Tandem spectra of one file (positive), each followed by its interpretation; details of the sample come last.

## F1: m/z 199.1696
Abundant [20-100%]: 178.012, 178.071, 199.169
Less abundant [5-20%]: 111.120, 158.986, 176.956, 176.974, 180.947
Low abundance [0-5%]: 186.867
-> Composition C12H23O2+; not identified further. This scan alone may not settle the call. It comes off at 5.8 min.

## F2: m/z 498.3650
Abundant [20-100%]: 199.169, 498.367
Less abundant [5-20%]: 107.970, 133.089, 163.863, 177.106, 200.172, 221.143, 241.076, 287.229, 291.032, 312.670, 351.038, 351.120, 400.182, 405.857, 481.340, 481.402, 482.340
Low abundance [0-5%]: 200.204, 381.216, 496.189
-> [M+NH4]+ of C24H48O9; best candidate, uncertain: CCCCCCCCCC(=O)OCCOCCOCCOCCOCCOCCOCCO. Likely class: Fatty Acyls. This scan alone may not settle the call. It comes off at 5.9 min.
Assigned peaks: m/z 199.169 C12H23O2+; m/z 481.340 C24H49O9+ loss of NH3; m/z 498.367 C24H52NO9+ (precursor)
Structure candidates for C24H48O9 [M+NH4]+, most likely first: CCCCCCCCCC(=O)OCCOCCOCCOCCOCCOCCOCCO: 66%; none of these: 34%

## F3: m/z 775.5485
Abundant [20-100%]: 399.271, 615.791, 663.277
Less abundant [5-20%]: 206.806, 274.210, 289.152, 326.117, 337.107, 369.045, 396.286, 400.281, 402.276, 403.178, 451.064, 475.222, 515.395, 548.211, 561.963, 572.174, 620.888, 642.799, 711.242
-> Tentative composition C40H80NaO12+. Another ion of the same compound would help confirm this. Some main peaks are unassigned, so the spectrum may be mixed. It comes off at 6.1 min.

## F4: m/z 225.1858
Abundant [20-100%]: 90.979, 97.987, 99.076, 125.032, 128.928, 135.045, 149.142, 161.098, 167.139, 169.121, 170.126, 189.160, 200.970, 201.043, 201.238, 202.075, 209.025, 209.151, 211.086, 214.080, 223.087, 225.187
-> Tentative composition C14H25O2+. Some main peaks are unassigned, so the spectrum may be mixed. It comes off at 6.2 min.

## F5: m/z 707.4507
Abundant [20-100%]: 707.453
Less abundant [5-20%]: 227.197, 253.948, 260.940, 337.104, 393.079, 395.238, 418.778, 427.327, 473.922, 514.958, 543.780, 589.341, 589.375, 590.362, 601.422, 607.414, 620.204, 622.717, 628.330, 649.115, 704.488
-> Tentative composition C34H68NaO13+. Another ion of the same compound would help confirm this. It comes off at 6.5 min.

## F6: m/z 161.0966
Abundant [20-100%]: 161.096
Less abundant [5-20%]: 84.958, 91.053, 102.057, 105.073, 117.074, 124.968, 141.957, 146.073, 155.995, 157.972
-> Tentative composition C11H13O+. It comes off at 6.2 min.

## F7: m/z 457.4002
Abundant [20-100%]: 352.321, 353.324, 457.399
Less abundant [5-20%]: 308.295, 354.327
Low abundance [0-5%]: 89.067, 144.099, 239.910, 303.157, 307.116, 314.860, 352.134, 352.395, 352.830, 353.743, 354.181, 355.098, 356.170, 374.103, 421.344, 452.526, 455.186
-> Tentative composition C26H53N2O4+. It comes off at 6.0 min.
Assigned peaks: m/z 308.295 C20H38NO+; m/z 352.321 C22H42NO2+; m/z 457.399 C26H53N2O4+ (precursor)

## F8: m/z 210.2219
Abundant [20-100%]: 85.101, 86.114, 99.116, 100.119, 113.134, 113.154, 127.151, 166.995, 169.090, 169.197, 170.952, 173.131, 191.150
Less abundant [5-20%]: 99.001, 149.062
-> Tentative composition C14H28N+. Some main peaks are unassigned, so the spectrum may be mixed. It comes off at 6.7 min.

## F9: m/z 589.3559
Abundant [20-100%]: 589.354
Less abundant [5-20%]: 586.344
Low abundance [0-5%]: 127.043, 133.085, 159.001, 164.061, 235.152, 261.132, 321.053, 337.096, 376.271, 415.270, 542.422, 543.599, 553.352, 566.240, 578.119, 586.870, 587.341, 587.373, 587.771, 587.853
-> Composition C28H54NaO11+; not identified further. Another ion of the same compound would help confirm this. It comes off at 6.0 min.

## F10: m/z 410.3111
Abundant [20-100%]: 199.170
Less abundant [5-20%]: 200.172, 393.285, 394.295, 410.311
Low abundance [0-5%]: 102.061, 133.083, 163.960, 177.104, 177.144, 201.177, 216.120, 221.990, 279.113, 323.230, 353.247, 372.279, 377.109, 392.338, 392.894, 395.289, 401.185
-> Tentative formulas, best first: C20H44NO7+ 0.40. Mass differences fit NH3 to 393.285. It comes off at 5.8 min.

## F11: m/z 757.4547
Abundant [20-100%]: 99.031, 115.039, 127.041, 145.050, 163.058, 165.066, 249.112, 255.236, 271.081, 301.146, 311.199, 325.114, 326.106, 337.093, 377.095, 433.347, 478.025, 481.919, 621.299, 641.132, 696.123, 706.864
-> Mass differences fit C12H20O10 to 433.347. Low-mass fragments fit 115.039 C5H7O3+. It comes off at 6.5 min.

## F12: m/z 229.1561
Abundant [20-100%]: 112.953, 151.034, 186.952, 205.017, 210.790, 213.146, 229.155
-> Composition C14H22NaO+; not identified further. Another ion of the same compound would help confirm this. Some main peaks are unassigned, so the spectrum may be mixed. It comes off at 6.4 min.

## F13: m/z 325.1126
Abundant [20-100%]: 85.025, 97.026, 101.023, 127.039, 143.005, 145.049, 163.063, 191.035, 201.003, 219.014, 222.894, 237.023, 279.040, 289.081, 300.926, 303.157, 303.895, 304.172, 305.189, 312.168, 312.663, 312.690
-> Tentative composition C12H21O10+. Some main peaks are unassigned, so the spectrum may be mixed. It comes off at 6.0 min.

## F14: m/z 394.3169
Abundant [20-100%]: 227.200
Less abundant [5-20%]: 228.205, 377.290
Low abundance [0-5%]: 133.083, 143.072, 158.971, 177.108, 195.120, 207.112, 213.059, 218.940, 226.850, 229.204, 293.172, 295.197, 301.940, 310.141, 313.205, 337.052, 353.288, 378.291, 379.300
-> Composition C20H44NO6+; not identified further. Some main peaks are unassigned, so the spectrum may be mixed. It comes off at 6.6 min.

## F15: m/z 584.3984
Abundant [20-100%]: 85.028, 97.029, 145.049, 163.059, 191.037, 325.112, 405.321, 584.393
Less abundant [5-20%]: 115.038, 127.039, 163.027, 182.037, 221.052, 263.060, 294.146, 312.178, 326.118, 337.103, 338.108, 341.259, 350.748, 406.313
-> Tentative composition C28H58NO11+. It comes off at 6.1 min.
Assigned peaks: m/z 85.028 C4H5O2+; m/z 97.029 C5H5O2+; m/z 115.038 C5H7O3+; m/z 127.039 C6H7O3+; m/z 145.049 C6H9O4+; m/z 163.059 C6H11O5+; m/z 263.060 C6H15O11+; m/z 405.321 C22H45O6+; m/z 406.313 C21H44NO6+
Structure candidates for C28H54O11 [M+NH4]+, most likely first: CCCCCCCCCCCCCCCCOC1OC(CO)C(OC2OC(CO)C(O)C(O)C2O)C(O)C1O: 38%; CCCCCCCCCCCCCCCCOC1OC(CO)C(O)C(O)C1OC1OC(CO)C(O)C(O)C1O: 4%; none of these: 58%

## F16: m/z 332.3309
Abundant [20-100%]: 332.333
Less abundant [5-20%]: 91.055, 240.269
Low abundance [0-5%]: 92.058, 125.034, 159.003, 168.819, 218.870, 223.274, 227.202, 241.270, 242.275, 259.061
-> [M]+ of C23H42N; a weak lead is Benzyl-dimethyl-tetradecylammonium, CCCCCCCCCCCCCC[N+](C)(C)Cc1ccccc1 or something close to it. This scan alone may not settle the call. It comes off at 6.5 min.
Assigned peaks: m/z 91.055 C7H7+; m/z 240.269 C16H34N+ loss of C7H8; m/z 332.333 C23H42N+ (precursor)
Structure candidates, most likely first: Benzyl-dimethyl-tetradecylammonium, CCCCCCCCCCCCCC[N+](C)(C)Cc1ccccc1 as [M]+: 51%; Piptamine(antibiotic), CCCCCCCCCCCCCCCN(C)Cc1ccccc1 as [M+H]+: 7%; N-benzylhexadecan-1-amine, CCCCCCCCCCCCCCCCNCc1ccccc1 as [M+H]+: 5%; none of these: 37%

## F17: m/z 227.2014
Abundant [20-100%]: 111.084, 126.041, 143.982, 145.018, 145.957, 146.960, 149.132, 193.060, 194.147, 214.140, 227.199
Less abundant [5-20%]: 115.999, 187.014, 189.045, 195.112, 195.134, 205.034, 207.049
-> Tentative composition C14H27O2+. This scan alone may not settle the call. Some main peaks are unassigned, so the spectrum may be mixed. It comes off at 6.6 min.

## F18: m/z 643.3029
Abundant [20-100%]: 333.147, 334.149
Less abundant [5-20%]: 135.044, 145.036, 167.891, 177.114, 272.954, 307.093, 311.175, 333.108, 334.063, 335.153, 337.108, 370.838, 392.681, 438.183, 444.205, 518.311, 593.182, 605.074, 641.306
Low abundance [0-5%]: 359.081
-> Tentative composition C40H44NaO6+. It comes off at 6.3 min.
Assigned peaks: m/z 135.044 C8H7O2+; m/z 307.093 C17H16NaO4+; m/z 333.108 C19H18NaO4+; m/z 337.108 C20H17O5+

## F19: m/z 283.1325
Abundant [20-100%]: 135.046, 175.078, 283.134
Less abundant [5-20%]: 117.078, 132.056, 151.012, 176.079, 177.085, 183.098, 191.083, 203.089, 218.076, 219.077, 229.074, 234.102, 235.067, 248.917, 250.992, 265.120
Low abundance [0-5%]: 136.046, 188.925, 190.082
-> Tentative composition C18H19O3+. It comes off at 6.0 min.

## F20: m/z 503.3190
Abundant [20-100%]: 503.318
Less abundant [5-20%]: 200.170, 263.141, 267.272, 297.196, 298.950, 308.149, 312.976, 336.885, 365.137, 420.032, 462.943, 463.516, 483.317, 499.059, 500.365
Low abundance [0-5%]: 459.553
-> Composition C24H48NaO9+; not identified further. Another ion of the same compound would help confirm this. It comes off at 5.9 min.

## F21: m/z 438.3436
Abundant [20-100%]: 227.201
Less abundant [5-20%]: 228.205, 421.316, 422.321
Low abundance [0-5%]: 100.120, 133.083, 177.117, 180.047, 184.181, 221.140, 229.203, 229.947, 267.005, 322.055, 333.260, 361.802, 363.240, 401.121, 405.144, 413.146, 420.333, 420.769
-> Likely CCCCCCCCCCCC(=O)OCCOCCOCCOCCOCCO or a close isomer (C22H44O7, [M+NH4]+). It comes off at 6.6 min.
Assigned peaks: m/z 227.201 C14H27O2+; m/z 421.316 C22H45O7+ loss of NH3
Structure candidates for C22H44O7 [M+NH4]+, most likely first: CCCCCCCCCCCC(=O)OCCOCCOCCOCCOCCO: 73%; none of these: 27%

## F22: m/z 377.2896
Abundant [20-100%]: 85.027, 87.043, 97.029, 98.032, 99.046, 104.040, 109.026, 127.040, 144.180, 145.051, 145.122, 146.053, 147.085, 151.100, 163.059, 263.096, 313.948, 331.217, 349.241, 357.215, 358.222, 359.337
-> Tentative composition C20H41O6+. Some main peaks are unassigned, so the spectrum may be mixed. It comes off at 6.1 min.

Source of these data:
Source given for the study: Homo sapiens
MS platform: maXis
Study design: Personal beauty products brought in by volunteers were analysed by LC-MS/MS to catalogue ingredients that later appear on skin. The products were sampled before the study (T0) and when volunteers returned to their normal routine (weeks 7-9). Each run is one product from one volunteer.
Sample: material: personal beauty product; method: UPLC-Q-TOF maXis positive mode
Project: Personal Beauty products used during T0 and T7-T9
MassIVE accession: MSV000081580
